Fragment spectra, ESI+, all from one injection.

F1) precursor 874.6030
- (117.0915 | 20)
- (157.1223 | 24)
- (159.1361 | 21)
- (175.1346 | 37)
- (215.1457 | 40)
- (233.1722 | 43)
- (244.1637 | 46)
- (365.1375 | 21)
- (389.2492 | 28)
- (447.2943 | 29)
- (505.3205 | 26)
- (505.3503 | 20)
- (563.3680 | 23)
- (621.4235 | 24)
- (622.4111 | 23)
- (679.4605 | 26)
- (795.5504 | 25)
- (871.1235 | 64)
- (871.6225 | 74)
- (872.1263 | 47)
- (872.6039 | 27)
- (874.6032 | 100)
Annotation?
Low-mass fragments fit 157.1223 C9H17O2+. It comes off at 10.5 min.

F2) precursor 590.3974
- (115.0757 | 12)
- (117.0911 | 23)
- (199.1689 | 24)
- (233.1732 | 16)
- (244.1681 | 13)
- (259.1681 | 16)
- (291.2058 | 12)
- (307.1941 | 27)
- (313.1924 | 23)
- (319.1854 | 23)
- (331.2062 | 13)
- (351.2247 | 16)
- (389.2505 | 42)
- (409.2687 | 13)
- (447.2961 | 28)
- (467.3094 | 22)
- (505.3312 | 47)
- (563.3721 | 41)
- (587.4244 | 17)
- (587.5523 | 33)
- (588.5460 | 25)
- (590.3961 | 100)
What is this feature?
Low-mass fragments fit 117.0911 C6H13O2+, 115.0757 C6H11O2+. It comes off at 10.7 min.

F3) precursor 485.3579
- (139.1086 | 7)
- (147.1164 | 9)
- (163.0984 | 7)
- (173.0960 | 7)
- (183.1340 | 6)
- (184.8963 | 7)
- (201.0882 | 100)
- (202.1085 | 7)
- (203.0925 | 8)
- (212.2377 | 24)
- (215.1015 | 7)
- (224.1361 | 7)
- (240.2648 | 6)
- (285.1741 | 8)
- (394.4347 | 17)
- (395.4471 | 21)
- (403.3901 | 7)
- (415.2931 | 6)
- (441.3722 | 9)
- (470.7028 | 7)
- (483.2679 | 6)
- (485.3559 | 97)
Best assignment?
Ion C29H50NaO4+, likely [M+Na]+ of C29H50O4; structure open. Another ion of the same compound would help confirm this. (p = 0.90). It comes off at 10.6 min.

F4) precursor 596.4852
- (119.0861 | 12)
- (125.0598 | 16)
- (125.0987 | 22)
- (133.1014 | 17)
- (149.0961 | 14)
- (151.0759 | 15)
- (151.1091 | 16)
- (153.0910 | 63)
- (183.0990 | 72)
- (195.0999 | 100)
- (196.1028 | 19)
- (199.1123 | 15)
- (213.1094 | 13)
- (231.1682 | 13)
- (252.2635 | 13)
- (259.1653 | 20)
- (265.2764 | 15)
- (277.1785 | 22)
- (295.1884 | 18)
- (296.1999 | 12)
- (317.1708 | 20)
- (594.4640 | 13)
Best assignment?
Composition C35H66NO6+; not identified further. This scan alone may not settle the call. It comes off at 10.8 min.

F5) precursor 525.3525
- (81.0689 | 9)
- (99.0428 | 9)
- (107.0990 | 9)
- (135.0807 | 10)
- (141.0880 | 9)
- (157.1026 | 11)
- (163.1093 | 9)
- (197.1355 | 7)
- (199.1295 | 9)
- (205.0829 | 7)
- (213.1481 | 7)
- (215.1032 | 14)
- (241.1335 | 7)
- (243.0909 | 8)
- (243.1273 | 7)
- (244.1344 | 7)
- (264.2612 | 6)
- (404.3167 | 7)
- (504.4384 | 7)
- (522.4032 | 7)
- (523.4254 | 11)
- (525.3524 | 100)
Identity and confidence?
Best ion formula, uncertain: C31H50NaO5+. This scan alone may not settle the call. It comes off at 10.8 min.

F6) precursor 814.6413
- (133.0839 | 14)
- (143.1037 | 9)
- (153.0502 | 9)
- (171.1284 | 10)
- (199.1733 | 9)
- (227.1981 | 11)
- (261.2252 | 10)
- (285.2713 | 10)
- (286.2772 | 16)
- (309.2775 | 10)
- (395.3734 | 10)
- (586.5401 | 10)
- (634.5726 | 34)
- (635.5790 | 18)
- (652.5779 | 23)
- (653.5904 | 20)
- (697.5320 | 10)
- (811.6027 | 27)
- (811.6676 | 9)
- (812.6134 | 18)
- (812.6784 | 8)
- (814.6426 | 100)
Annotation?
Best ion formula, uncertain: C46H88NO10+. This scan alone may not settle the call. It comes off at 10.6 min.

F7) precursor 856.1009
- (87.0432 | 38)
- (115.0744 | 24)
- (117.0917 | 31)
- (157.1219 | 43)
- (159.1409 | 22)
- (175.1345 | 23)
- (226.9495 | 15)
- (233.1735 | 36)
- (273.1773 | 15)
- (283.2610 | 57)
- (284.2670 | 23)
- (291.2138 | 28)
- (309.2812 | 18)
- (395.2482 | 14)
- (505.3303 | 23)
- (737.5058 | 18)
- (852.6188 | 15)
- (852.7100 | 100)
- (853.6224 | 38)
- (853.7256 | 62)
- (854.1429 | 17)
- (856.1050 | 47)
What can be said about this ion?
Low-mass fragments fit 157.1219 C9H17O2+, 87.0432 C4H7O2+. It comes off at 10.7 min.

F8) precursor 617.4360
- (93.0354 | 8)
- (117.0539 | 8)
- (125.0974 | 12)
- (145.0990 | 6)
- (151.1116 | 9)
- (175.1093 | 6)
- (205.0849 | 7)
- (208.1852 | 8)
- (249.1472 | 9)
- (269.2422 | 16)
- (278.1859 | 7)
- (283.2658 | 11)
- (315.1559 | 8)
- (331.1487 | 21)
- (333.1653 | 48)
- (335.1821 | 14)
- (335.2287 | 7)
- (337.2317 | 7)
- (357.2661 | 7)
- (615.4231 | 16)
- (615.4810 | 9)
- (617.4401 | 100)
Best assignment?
Low-mass fragments fit 151.1116 C10H15O+, 117.0539 C5H9O3+. It comes off at 10.4 min.

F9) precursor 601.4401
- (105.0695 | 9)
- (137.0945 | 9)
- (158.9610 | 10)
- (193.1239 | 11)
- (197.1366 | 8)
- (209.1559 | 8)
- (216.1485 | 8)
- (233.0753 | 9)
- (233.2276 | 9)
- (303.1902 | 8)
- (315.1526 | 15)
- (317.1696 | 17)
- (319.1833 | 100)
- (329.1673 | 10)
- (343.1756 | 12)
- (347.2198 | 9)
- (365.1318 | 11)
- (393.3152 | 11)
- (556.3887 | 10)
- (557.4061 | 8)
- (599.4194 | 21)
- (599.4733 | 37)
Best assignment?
Low-mass fragments fit 105.0695 C8H9+. It comes off at 10.4 min.

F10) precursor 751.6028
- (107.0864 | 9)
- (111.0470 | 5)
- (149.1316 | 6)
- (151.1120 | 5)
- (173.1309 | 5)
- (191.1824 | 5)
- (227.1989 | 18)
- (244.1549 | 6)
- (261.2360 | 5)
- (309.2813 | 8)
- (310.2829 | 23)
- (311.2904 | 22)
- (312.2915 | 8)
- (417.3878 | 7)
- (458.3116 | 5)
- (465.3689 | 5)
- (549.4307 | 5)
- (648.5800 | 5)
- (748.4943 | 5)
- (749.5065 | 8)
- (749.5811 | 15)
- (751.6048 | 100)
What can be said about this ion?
Low-mass fragments fit 151.1120 C10H15O+, 149.1316 C11H17+. It comes off at 10.6 min.

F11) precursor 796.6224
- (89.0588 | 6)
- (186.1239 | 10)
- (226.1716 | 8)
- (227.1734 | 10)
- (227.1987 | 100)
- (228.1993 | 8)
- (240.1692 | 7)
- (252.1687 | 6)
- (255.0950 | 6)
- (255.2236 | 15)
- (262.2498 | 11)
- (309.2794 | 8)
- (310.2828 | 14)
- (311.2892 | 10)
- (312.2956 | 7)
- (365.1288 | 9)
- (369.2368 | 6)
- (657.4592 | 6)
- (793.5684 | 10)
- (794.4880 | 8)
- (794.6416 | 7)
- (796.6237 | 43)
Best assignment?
Low-mass fragments fit 89.0588 C4H9O2+. It comes off at 10.5 min.

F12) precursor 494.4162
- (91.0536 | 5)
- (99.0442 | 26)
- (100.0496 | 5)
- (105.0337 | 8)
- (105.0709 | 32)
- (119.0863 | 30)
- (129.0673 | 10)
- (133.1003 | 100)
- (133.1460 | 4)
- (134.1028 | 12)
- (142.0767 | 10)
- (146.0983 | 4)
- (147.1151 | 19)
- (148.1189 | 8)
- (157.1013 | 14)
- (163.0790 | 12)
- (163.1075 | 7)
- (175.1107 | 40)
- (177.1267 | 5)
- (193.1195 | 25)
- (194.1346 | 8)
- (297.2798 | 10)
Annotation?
Best ion formula, uncertain: C30H56NO4+. This scan alone may not settle the call. (p = 0.73). It comes off at 10.8 min.
Candidates for C30H52O4 [M+NH4]+, with the chance of each: MOGROL, CC(CCC(O)C(C)(C)O)C1CCC2(C)C3CC=C4C(CCC(O)C4(C)C)C3(C)C(O)CC12C: 12%; none of these: 88%

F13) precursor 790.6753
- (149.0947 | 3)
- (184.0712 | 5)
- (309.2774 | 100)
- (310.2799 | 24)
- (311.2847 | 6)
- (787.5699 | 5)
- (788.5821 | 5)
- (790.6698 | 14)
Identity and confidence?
Ion C45H92NO9+, likely [M+NH4]+ of C45H88O9; structure open. (p = 0.76). It comes off at 10.7 min.
Candidates for C45H88O9 [M+NH4]+, with the chance of each: CCCCCCCCC=CCCCCCCCC(=O)OCCOCCOCCOCCOCCOCCOCCOCCCCCCCCCCCCC (in silico): 20%; none of these: 80%

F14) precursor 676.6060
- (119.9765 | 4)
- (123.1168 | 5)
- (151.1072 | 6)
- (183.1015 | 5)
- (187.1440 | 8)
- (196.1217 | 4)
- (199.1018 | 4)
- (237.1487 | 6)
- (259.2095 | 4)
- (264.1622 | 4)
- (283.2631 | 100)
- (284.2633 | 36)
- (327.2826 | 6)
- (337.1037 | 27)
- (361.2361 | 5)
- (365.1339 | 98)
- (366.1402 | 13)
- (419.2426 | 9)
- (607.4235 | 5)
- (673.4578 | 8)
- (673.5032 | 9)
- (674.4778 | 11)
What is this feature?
Tentatively CCCCCCCCCCCCCCCC(=O)OCCOCCOCCOCCOCCOCCCCCCCCCCCCC or a related isomer (C39H78O7, [M+NH4]+). It comes off at 10.7 min.

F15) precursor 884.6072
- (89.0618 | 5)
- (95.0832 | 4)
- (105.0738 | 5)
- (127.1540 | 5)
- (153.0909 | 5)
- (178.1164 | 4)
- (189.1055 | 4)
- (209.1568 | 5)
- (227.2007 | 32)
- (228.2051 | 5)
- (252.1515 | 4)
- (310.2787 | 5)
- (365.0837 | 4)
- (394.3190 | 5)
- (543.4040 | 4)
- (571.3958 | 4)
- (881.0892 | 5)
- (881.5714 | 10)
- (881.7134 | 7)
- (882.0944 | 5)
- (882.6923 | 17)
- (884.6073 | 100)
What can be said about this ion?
Composition C46H87NNaO13+; not identified further. Another ion of the same compound would help confirm this. It comes off at 10.4 min.

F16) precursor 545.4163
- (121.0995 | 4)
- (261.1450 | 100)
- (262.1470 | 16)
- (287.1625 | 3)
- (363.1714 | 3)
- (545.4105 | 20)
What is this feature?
Best ion formula, uncertain: C32H58NaO5+. (p = 0.80). It comes off at 10.5 min.

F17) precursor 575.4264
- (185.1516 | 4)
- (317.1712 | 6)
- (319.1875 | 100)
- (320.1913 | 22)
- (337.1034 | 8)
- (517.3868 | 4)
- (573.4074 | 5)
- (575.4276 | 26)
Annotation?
Best ion formula, uncertain: C33H60NaO6+. (p = 0.54). It comes off at 10.4 min.

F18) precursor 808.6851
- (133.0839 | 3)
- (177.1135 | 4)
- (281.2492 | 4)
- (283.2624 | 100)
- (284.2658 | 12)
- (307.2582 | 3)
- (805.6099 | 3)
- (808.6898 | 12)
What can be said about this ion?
Tentatively CCCCCCCCCCCCCCCC(=O)OCCOCCOCCOCCOCCOCCOCCOCCOCCCCCCCCCCCCC or a related isomer (C45H90O10, [M+NH4]+). This scan alone may not settle the call. (p = 0.70). It comes off at 10.6 min.
Candidates for C45H90O10 [M+NH4]+, with the chance of each: CCCCCCCCCCCCCCCC(=O)OCCOCCOCCOCCOCCOCCOCCOCCOCCCCCCCCCCCCC: 70%; none of these: 30%

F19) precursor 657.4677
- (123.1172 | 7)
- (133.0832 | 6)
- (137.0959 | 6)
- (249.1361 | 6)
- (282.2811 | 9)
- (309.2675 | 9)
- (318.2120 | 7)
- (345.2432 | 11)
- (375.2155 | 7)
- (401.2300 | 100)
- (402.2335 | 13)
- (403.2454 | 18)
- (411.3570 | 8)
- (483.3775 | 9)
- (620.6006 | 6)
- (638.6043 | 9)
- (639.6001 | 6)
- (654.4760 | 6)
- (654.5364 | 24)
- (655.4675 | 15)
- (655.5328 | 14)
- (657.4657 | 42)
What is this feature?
Best ion formula, uncertain: C38H66NaO7+. (p = 0.54). It comes off at 10.7 min.

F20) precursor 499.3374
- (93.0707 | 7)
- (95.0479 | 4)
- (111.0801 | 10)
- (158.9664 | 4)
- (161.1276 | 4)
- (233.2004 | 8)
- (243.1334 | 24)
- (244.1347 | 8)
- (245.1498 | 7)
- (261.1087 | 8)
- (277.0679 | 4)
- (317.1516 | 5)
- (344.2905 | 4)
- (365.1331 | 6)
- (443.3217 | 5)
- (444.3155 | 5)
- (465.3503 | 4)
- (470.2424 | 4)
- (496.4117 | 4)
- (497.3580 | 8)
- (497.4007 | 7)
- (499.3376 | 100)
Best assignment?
Best ion formula, uncertain: C29H48NaO5+. Another ion of the same compound would help confirm this. It comes off at 10.7 min.

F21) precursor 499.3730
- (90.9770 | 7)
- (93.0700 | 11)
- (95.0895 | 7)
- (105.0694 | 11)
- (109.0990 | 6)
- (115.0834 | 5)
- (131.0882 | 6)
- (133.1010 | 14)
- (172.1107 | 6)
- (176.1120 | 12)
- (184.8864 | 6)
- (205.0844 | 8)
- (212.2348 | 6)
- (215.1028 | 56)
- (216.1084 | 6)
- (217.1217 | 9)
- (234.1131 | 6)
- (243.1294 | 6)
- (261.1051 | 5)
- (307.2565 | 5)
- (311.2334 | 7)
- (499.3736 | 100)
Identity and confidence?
Best ion formula, uncertain: C30H52NaO4+. This scan alone may not settle the call. (p = 0.85). It comes off at 10.8 min.
Candidates for C30H52O4 [M+Na]+, with the chance of each: Panaxatriol, CC1(C)CCCC(C)(C2CCC3(C)C2C(O)CC2C4(C)CCC(O)C(C)(C)C4C(O)CC23C)O1: 18%; CC(C)(O)C1CCC(C)(C2CCC3(C)C2C(O)CC2C4(C)CCC(O)C(C)(C)C4CCC23C)O1: 4%; none of these: 78%

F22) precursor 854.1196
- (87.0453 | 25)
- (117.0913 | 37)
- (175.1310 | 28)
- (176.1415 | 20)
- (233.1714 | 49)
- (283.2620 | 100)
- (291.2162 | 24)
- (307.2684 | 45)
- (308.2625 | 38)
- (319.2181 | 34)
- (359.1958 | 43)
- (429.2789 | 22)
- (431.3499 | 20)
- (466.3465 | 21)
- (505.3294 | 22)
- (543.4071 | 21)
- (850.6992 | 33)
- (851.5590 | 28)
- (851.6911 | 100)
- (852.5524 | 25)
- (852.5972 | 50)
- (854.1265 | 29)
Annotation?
Best ion formula, uncertain: C24H39N7O19P3S+. It comes off at 10.7 min.

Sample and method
Sample origin: Homo sapiens
Acquired on: maXis
Study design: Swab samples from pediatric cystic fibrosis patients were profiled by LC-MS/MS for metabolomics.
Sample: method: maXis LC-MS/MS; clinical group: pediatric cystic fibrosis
Data set: Pediatric CF samples
MassIVE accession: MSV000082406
